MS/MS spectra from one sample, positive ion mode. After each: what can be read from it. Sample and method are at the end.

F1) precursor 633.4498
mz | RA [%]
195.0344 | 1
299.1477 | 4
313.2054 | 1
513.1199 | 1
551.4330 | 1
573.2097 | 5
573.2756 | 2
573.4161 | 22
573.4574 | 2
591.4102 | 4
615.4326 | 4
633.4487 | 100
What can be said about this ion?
Tentative composition C36H66KO6+. This ion alone may not settle the call. Observed at 132 s.

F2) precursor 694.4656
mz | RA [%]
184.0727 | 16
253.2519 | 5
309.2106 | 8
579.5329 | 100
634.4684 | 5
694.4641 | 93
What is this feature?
Main product ions: 253.2519 C17H33O+, 184.0727 C5H15NO4P+. Tentative composition C35H69NO10P+. Observed at 193 s.

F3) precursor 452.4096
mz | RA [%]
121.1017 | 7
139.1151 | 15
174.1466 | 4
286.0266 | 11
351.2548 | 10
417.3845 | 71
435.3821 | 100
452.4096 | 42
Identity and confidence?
Fragments: 435.3821 C28H51O3+, 121.1017 C9H13+. Tentative composition C28H54NO3+. Observed at 240 s.

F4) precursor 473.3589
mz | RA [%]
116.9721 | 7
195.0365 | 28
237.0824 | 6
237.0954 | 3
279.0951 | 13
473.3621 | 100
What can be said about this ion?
Tentative composition C28H50NaO4+. This ion alone may not settle the call. Observed at 151 s.

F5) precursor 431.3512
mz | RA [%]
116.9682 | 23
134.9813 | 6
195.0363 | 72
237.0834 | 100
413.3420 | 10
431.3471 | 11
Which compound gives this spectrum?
Tentative composition C28H47O3+. This ion alone may not settle the call. Much of the strong signal is not assigned to this ion. Observed at 128 s.

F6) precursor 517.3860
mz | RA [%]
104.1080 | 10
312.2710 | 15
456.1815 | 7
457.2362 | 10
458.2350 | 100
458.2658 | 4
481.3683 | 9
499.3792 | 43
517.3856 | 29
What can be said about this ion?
Losses from the precursor: H2O to 499.3792. Small ions: 104.1080 C5H14NO+. Observed at 76 s.

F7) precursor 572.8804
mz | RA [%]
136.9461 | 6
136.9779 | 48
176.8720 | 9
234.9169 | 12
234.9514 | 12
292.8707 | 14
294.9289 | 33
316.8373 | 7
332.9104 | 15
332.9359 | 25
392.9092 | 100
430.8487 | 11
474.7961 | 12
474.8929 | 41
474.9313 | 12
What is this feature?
Likely inorganic or metal-containing ion. (p = 0.65). Observed at 29 s.

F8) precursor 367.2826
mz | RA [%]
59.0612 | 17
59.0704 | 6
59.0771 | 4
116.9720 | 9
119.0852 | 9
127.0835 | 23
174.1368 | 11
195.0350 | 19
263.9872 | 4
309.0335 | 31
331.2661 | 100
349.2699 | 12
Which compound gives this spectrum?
Tentative composition C22H39O4+. This scan alone may not settle the call. Observed at 53 s.

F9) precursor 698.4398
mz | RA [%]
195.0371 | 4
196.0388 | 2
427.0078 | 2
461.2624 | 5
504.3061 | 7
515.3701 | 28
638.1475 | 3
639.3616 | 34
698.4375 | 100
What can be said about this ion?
Peaks explained: 639.3616 C32H57NaO9P+, 504.3061 C23H48NNaO7P+. Tentative composition C35H66NNaO9P+. Observed at 150 s.

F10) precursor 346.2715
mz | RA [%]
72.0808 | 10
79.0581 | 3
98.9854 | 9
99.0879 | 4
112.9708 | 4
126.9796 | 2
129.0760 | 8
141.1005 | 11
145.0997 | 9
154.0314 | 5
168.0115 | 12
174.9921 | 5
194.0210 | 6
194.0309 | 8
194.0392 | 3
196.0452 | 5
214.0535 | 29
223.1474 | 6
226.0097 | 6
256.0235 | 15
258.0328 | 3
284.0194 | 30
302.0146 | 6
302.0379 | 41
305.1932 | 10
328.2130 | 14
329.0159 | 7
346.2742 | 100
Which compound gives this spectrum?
Tentative composition C22H36NO2+. This scan alone may not settle the call. Observed at 101 s.

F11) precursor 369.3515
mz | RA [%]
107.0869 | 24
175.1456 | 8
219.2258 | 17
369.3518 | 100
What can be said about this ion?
Tentative composition C27H45+. This scan alone may not settle the call. Observed at 181 s.

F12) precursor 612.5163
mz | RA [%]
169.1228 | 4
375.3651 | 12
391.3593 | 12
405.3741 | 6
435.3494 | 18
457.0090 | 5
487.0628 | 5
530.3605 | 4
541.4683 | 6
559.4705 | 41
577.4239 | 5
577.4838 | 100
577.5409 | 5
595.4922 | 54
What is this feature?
Losses from the precursor: NH3 to 595.4922, H2O + NH3 to 577.4838. Fragment formulas: 595.4922 C36H67O6+, 577.4838 C36H65O5+. Likely formula C36H66O6 ([M+NH4]+, ion C36H70NO6+). (p = 0.84). Observed at 132 s.

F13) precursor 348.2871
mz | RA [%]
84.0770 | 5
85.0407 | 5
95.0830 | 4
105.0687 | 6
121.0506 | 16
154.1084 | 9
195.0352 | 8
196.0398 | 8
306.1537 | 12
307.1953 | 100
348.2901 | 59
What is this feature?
Tentative composition C22H38NO2+. This scan alone may not settle the call. Much of the strong signal is not assigned to this ion. Observed at 124 s.

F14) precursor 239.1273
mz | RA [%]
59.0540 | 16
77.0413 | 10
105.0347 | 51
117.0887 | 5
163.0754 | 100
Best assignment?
Likely formula C13H18O4 ([M+H]+, ion C13H19O4+). Likely class: Benzene and substituted derivatives. This scan alone may not settle the call. (p = 0.93). Observed at 33 s.
Chance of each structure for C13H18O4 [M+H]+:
  1-(2-hydroxypropoxy)propan-2-yl benzoate, CC(O)COCC(C)OC(=O)c1ccccc1: 0.30
  3-(3-hydroxypropoxy)propyl benzoate, O=C(OCCCOCCCO)c1ccccc1: 0.11
  2-(2-hydroxypropoxy)propyl benzoate, CC(O)COC(C)COC(=O)c1ccccc1: 0.05
  1-(1-hydroxypropan-2-yloxy)propan-2-yl benzoate, CC(CO)OCC(C)OC(=O)c1ccccc1: 0.05
  2-(1-hydroxypropan-2-yloxy)propyl benzoate, CC(CO)OC(C)COC(=O)c1ccccc1: 0.03
  other: 0.46

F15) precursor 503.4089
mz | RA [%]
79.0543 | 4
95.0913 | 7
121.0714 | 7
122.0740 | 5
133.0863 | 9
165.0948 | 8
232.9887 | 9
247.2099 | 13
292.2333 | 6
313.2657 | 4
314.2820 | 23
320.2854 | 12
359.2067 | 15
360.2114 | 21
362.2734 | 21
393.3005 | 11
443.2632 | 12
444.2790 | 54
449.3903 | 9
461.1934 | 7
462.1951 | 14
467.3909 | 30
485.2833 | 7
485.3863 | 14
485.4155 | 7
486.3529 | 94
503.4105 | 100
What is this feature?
Losses from the precursor: 2 H2O to 467.3909. Small ions: 133.0863 C6H13O3+. Observed at 91 s.

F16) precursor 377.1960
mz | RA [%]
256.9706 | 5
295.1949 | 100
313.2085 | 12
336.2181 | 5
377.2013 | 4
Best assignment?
Formula candidates: C22H25N4O2+ (score 0.11, explains 46%). Observed at 136 s.

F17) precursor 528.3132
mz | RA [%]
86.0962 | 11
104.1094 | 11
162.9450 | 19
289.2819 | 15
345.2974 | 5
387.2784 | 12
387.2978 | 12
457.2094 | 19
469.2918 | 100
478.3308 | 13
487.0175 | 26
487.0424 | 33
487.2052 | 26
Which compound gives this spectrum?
Losses from the precursor: C2H8NO4P to 387.2978. Small ions: 86.0962 C5H12N+. Observed at 106 s.

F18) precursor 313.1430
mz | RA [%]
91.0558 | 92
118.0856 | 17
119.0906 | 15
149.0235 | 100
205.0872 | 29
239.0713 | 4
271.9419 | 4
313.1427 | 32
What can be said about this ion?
[M+H]+ of C19H20O4; a weak lead is Benzyl butyl phthalate, CCCCOC(=O)c1ccccc1C(=O)OCc1ccccc1 or something close to it. This spectrum alone may not be enough to confirm it. (p = 0.51). Observed at 6 s.
Chance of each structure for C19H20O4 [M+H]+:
  Benzyl butyl phthalate, CCCCOC(=O)c1ccccc1C(=O)OCc1ccccc1: 0.51
  other: 0.49

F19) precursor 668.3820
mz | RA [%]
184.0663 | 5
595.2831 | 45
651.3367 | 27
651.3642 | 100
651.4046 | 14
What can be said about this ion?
No confident match or formula. Observed at 226 s.

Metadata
Organism listed for the study: Homo sapiens/Rattus norvegicus
Sample metadata: method: QTOF positive mode
Project: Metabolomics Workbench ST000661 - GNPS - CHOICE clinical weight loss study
